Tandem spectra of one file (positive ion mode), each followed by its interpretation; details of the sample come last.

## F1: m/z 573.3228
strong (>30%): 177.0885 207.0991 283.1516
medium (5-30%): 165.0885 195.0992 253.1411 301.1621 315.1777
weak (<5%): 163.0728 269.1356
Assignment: Tentative formulas, best first: C27H50NaO11+, score 0.27; C31H50NaO6S+, score 0.16. Retention time: 197 s.

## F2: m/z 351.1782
strong (>30%): 306.0767 351.1781 [C17H28NaO6+ (precursor)]
medium (5-30%): 90.9767 123.0420 [C5H8NaO2+] 237.1098 [C11H18NaO4+ (C6H10O2 lost)] 291.1572 [C15H24NaO4+ (C2H4O2 lost)]
weak (<5%): 179.0682 [C8H12NaO3+ (C9H16O3 lost)] 193.0845 [C9H14NaO3+ (C8H14O3 lost)] 293.1359 [C14H22NaO5+ (C3H6O lost)] 333.2046
Assignment: C17H28NaO6+; most likely C17H28O6 as [M+Na]+. No structure assigned. Retention time: 199 s.

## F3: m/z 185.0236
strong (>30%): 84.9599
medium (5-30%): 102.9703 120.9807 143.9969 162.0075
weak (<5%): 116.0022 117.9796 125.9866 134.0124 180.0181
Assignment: Likely calcium adduct ion: CaC5H9N2O3+. Retention time: 199 s.

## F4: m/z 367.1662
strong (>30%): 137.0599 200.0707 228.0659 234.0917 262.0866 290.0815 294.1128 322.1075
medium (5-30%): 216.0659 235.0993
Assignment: Losses from the precursor: C2H7N to 322.1075. Tentative formulas, best first: C21H23N2O4+, score 0.52. If right, neutral C21H22N2O4, [M+H]+. Assuming C21H23N2O4+: fragments: 322.1075 C19H16NO4+, 294.1128 C18H16NO3+, 290.0815 C18H12NO3+, 262.0866 C17H12NO2+, 234.0917 C16H12NO+, 228.0659 C13H10NO3+, 216.0659 C12H10NO3+, 200.0707 C12H10NO2+, 137.0599 C8H9O2+. Retention time: 202 s.

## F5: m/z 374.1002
strong (>30%): 159.0418 [C8H8NaO2+] 222.0164 237.0399 [C12H8NNaO3+•]
medium (5-30%): 137.0598 [C8H9O2+] 238.0478 [C12H9NNaO3+ (C8H8O2 lost)] 374.1002 [C20H17NNaO5+ (precursor)]
weak (<5%): 186.9578 247.0991 274.0864 356.0099
Assignment: Tentative composition C20H17NNaO5+. Retention time: 205 s.

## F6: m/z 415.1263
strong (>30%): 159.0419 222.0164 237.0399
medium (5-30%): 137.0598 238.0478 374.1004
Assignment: Tentative formulas, best first: C22H20N2NaO5+, score 0.09. Retention time: 206 s.

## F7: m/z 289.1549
strong (>30%): 229.1337 [C14H17N2O+ (C2H4O2 lost)] 257.1287 [C15H17N2O2+ (CH4O lost)]
medium (5-30%): 212.1072 [C14H14NO+ (C2H7NO2 lost)] 228.0892 [C13H12N2O2+•] 229.0981 [C13H13N2O2+ (C3H8O lost)] 242.1052 [C14H14N2O2+•]
weak (<5%): 90.9768 200.0941 239.1181 [C15H15N2O+ (CH6O2 lost)] 240.1023 [C15H14NO2+ (CH7NO lost)]
Assignment: C16H21N2O3+; most likely C16H20N2O3 as [M+H]+. No structure assigned. Retention time: 213 s.

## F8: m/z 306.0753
strong (>30%): 306.0762 [C18H12NO4+ (precursor)]
medium (5-30%): 222.0911 [C15H12NO+ (C3O3 lost)] 246.1322 250.0871 [C16H12NO2+ (C2O2 lost)] 260.0703 [C17H10NO2+ (CH2O2 lost)] 264.1676 278.0813 [C17H12NO3+ (CO lost)] 288.0660 [C18H10NO3+ (H2O lost)]
weak (<5%): 184.0392 [C11H6NO2+ (C7H6O2 lost)] 274.1259
Assignment: Tentative composition C18H12NO4+. A better scan would help confirm this. Retention time: 214 s.
Ranked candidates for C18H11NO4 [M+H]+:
Phenanthroviridin, Cc1cc(O)c2c3c(ncc2c1)C(=O)c1c(O)cccc1C3=O 0.09
5,8-dihydroxy-6-(1H-indol-3-yl)naphthalene-1,4-dione, O=C1C=CC(=O)c2c(O)c(-c3c[nH]c4ccccc34)cc(O)c21 0.06
none of these 0.85

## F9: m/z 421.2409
strong (>30%): 177.0885 [C7H9N6+] 207.0991 [C8H11N6O+] 283.1516
medium (5-30%): 253.1410
weak (<5%): 193.1197 223.1306 301.1623 [C11H21N6O4+ (C5H12O3 lost)] 329.1935 [C13H25N6O4+ (C3H8O3 lost)] 359.2043
Assignment: [M+H]+ of C16H32N6O7, probably COCOCN(COC)c1nc(N(COC)COC)nc(N(COC)COC)n1. Class: Organonitrogen compounds. Retention time: 215 s.
Ranked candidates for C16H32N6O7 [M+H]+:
COCOCN(COC)c1nc(N(COC)COC)nc(N(COC)COC)n1 0.76
none of these 0.24

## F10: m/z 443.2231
strong (>30%): 443.2233 [C16H32N6NaO7+ (precursor)]
medium (5-30%): 177.0886 207.0991 381.1861 [C14H26N6NaO5+ (C2H6O2 lost)] 383.2015 [C14H28N6NaO5+ (C2H4O2 lost)] 413.2122 [C15H30N6NaO6+ (CH2O lost)]
weak (<5%): 283.1513 294.1179 [C10H17N5NaO4+ (C6H15NO3 lost)] 337.1611 351.1768
Assignment: Tentatively COCOCN(COC)c1nc(N(COC)COC)nc(N(COC)COC)n1 or a related isomer (C16H32N6O7, [M+Na]+). Class: Organonitrogen compounds. Retention time: 216 s.
Ranked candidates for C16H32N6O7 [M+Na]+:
COCOCN(COC)c1nc(N(COC)COC)nc(N(COC)COC)n1 0.27
COCN(COC)c1nc(N(COC)COC)nc(N(COC)COCCO)n1 (in silico) 0.12
none of these 0.61

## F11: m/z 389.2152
strong (>30%): 177.0885 [C7H9N6+] 207.0991 [C8H11N6O+ (C7H18O5 lost)]
medium (5-30%): 253.1412 [C10H17N6O2+ (C5H12O4 lost)] 283.1519 [C11H19N6O3+ (C4H10O3 lost)]
weak (<5%): 193.1201 223.1306 329.1932
Assignment: C15H29N6O6+; most likely C15H28N6O6 as [M+H]+. No structure assigned. Retention time: 216 s.
Ranked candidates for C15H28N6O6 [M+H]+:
COCN(COC)c1nc(N(COC)COC)nc(N2COC(C)OC2)n1 0.10
COCN(COC)c1nc(N(COC)COC)nc(N(COC)C(C)=O)n1 (in silico) 0.03
none of these 0.87

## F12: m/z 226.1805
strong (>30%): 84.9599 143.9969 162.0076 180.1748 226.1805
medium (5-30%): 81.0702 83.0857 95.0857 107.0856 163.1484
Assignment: Tentative composition C13H24NO2+. Retention time: 217 s.

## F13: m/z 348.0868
strong (>30%): 260.0710 [C17H10NO2+ (C3H4O3 lost)] 292.0970 [C18H14NO3+ (C2O2 lost)] 320.0920 [C19H14NO4+ (CO lost)] 348.0875 [C20H14NO5+ (precursor)]
medium (5-30%): 109.1013 200.9366 277.0737 [C17H11NO3+•] 288.0646 306.0768 [C18H12NO4+ (C2H2O lost)]
weak (<5%): 292.0646
Assignment: Tentative composition C20H14NO5+. Retention time: 220 s.

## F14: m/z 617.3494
strong (>30%): 163.0728 [C6H7N6+] 177.0885 [C7H9N6+] 207.0991 [C8H11N6O+] 283.1517 [C11H19N6O3+]
medium (5-30%): 165.0886 [C6H9N6+] 195.0990 [C7H11N6O+] 239.1255 [C9H15N6O2+] 253.1408 [C10H17N6O2+] 269.1353 301.1625
Assignment: Tentative composition C23H45N12O8+. Retention time: 221 s.
Ranked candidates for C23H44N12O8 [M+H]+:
COCN(COC)c1nc(NCNc2nc(N(COC)COC)nc(N(COC)COC)n2)nc(N(COC)COC)n1 0.21
none of these 0.79

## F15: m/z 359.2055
strong (>30%): 177.0886 [C7H9N6+ (C7H18O5 lost)] 207.0992
medium (5-30%): 323.2203
weak (<5%): 93.0698 107.0853 109.0649 123.0813 149.0967 253.1403 283.1530
Assignment: Composition C14H27N6O5+; not identified further. Class: Organonitrogen compounds. Retention time: 221 s.
Ranked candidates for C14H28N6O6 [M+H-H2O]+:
COCN(CO)c1nc(N(COC)COC)nc(N(COC)COC)n1 0.30
none of these 0.70

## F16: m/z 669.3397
strong (>30%): 293.1336 337.1599 369.1865 607.3038 [C22H40N12NaO7+ (C2H6O2 lost)] 639.3310 [C23H44N12NaO8+ (CH2O lost)]
medium (5-30%): 177.0888 249.1081 261.1080 312.0637 575.2792
Assignment: Tentative composition C24H46N12NaO9+. Retention time: 226 s.
Ranked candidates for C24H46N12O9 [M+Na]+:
COCN(COC)c1nc(NCOCNc2nc(N(COC)COC)nc(N(COC)COC)n2)nc(N(COC)COC)n1 0.18
none of these 0.82

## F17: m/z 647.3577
strong (>30%): 163.0729 [C6H7N6+] 177.0885 [C7H9N6+] 207.0991 [C8H11N6O+] 239.1255 [C9H15N6O2+] 283.1515 [C11H19N6O3+]
medium (5-30%): 195.0987 225.1099 [C8H13N6O2+] 253.1406 301.1635 [C12H17N10+] 521.2688 [C19H37N8O9+ (C5H10N4 lost)]
Assignment: Tentative composition C24H47N12O9+. Retention time: 226 s.
Ranked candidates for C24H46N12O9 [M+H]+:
COCN(COC)c1nc(NCOCNc2nc(N(COC)COC)nc(N(COC)COC)n2)nc(N(COC)COC)n1 0.33
none of these 0.67

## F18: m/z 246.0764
strong (>30%): 186.0551 [C11H8NO2+ (C2H4O2 lost)] 203.0416 214.0501 [C12H8NO3+ (CH4O lost)] 218.0815 [C12H12NO3+ (CO lost)] 246.0764 [C13H12NO4+ (precursor)]
medium (5-30%): 158.0600 [C10H8NO+ (C3H4O3 lost)] 194.0363 212.0469 [C13H8O3+•] 232.0610 [C12H10NO4+ (CH2 lost)]
weak (<5%): 185.0319
Assignment: Tentative composition C13H12NO4+. Retention time: 230 s.

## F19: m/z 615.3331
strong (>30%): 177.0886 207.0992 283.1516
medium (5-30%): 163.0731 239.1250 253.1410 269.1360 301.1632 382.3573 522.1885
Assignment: Tentative formulas, best first: C33H52NaO7S+, score 0.23. Retention time: 233 s.

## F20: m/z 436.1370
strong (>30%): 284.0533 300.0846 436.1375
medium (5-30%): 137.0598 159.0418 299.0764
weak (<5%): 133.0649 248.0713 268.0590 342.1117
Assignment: Tentative formulas, best first: C22H23NNaO7+, score 0.77. If right, neutral C22H23NO7, [M+Na]+. Assuming C22H23NNaO7+: fragments: 300.0846 C14H15NNaO5+, 284.0533 C13H11NNaO5+, 159.0418 C8H8NaO2+, 137.0598 C8H9O2+. Retention time: 236 s.

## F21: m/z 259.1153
strong (>30%): 91.0543 [C7H7+ (C9H12OS lost)] 117.0699 [C9H9+ (C7H10OS lost)]
medium (5-30%): 131.0856 [C10H11+ (C6H8OS lost)]
weak (<5%): 79.0545 91.9037 93.0699 115.0546 119.0856 181.1008 241.1589
Assignment: C16H19OS+; most likely C16H18OS as [M+H]+. No structure assigned. Retention time: 241 s.

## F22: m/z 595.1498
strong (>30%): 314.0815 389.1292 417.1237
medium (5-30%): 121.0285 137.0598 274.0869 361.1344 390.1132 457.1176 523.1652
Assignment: Tentative formulas, best first: C36H23N2O7+, score 0.15. Retention time: 243 s.

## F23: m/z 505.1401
strong (>30%): 274.0865 [C18H12NO2+] 417.1236 [C27H17N2O3+ (C3H4O3 lost)] 427.1082 [C28H15N2O3+ (C2H6O3 lost)] 444.1107 [C28H16N2O4+•] 459.1340 [C29H19N2O4+ (CH2O2 lost)] 487.1289 [C30H19N2O5+ (H2O lost)]
medium (5-30%): 314.0818 [C20H12NO3+ (C10H9NO3 lost)] 399.1134 [C27H15N2O2+ (C3H6O4 lost)] 428.1157 [C28H16N2O3+•] 445.1180 [C28H17N2O4+ (C2H4O2 lost)]
Assignment: C30H21N2O6+; most likely C30H20N2O6 as [M+H]+. No structure assigned. Retention time: 245 s.

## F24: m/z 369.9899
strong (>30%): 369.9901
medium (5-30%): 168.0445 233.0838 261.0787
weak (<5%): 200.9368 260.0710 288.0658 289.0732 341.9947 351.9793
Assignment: Losses from the precursor: H2O to 351.9793, CO to 341.9947. Retention time: 247 s.

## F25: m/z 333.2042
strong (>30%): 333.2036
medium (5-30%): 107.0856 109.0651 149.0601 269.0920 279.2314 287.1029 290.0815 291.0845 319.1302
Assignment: Small ions: 109.0651 C7H9O+, 107.0856 C8H11+. Retention time: 248 s.

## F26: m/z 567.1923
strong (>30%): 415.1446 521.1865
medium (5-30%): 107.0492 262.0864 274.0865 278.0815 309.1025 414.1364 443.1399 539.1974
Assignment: Losses from the precursor: CO to 539.1974, CH2O2 to 521.1865. Small ions: 107.0492 C7H7O+. Tentative formulas, best first: C36H27N2O5+, score 0.48. Retention time: 249 s.

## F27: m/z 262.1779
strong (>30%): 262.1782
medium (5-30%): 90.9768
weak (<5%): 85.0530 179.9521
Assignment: Composition C14H25NNaO2+; not identified further. This ion alone may not settle the call. Retention time: 249 s.

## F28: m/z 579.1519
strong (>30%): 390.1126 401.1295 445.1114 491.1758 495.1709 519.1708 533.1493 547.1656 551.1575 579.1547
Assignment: Losses from the precursor: CO to 551.1575. Tentative formulas, best first: C21H32NaO17+, score 0.11. Retention time: 249 s.

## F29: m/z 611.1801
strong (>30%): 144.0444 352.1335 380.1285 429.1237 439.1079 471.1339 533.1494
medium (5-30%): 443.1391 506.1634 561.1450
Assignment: Tentative formulas, best first: C35H28N2NaO7+, score 0.22. Retention time: 251 s.

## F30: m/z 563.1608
strong (>30%): 121.0285 [C7H5O2+] 399.1125 [C27H15N2O2+ (C9H8O3 lost)] 425.1291 [C29H17N2O2+ (C7H6O3 lost)] 441.1238 [C29H17N2O3+ (C7H6O2 lost)] 443.1396 [C29H19N2O3+ (C7H4O2 lost)] 563.1606 [C36H23N2O5+ (precursor)]
medium (5-30%): 417.1238 [C27H17N2O3+ (C9H6O2 lost)] 429.1240 [C28H17N2O3+ (C8H6O2 lost)] 517.1550 [C35H21N2O3+ (CH2O2 lost)] 535.1662 [C35H23N2O4+ (CO lost)]
Assignment: Tentative composition C36H23N2O5+. Retention time: 252 s.

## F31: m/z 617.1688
strong (>30%): 451.1059 [C28H16N2NaO3+ (C9H10O3 lost)] 452.1137 [C27H18NO6+ (C10H8NNa lost)] 480.1085 [C29H17N2NaO4+•]
medium (5-30%): 159.0422 [C8H8NaO2+] 423.1106 [C27H16N2NaO2+ (C10H10O4 lost)] 481.1158 [C29H18N2NaO4+ (C8H8O2 lost)] 541.1511 [C35H22N2NaO3+ (C2H4O3 lost)] 585.1443 [C36H22N2NaO5+ (CH4O lost)] 617.1662 [C37H26N2NaO6+ (precursor)]
weak (<5%): 331.0837
Assignment: C37H26N2NaO6+; most likely C37H26N2O6 as [M+Na]+. No structure assigned. Retention time: 252 s.
Ranked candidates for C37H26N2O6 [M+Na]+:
COC(c1ccc(O)cc1)C1(O)C(=O)C(=C2C(=O)C(=Cc3ccc(O)cc3)c3[nH]c4ccccc4c32)c2c1[nH]c1ccccc21 (in silico) 0.14
COC1(C(O)c2ccc(O)cc2)C(=O)C(=C2C(=O)C(=Cc3ccc(O)cc3)c3[nH]c4ccccc4c32)c2c1[nH]c1ccccc21 (in silico) 0.03
none of these 0.83

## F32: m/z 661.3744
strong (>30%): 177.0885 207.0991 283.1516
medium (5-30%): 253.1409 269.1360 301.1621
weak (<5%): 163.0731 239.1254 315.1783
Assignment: Tentative formulas, best first: C38H54NaO8+, score 0.10. Retention time: 255 s.

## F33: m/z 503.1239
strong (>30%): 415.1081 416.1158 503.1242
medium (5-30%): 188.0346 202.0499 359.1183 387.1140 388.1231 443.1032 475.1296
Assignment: Losses from the precursor: CO to 475.1296, C2H4O2 to 443.1032. Tentative formulas, best first: C22H23N4O8S+, score 0.10. Retention time: 256 s.

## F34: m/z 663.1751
strong (>30%): 482.1243 [C28H20NO7+ (C10H8NNaO lost)] 663.1738 [C38H28N2NaO8+ (precursor)]
medium (5-30%): 423.1091 [C23H19O8+] 467.1001 [C28H16N2NaO4+ (C10H12O4 lost)] 482.1925 [C37H24N+ (CH4NNaO8 lost)] 483.1337 509.1105 [C30H18N2NaO5+ (C8H10O3 lost)] 587.1570 [C36H24N2NaO5+ (C2H4O3 lost)] 631.1459 [C37H24N2NaO7+ (CH4O lost)] 645.1650 [C38H26N2NaO7+ (H2O lost)]
Assignment: Tentative composition C38H28N2NaO8+. This ion alone may not settle the call. Retention time: 256 s.

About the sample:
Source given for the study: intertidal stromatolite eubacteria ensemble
Acquired on: Q Exactive
Preparation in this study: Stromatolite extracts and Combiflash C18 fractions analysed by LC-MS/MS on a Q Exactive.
This injection: setting: intertidal pool
Title: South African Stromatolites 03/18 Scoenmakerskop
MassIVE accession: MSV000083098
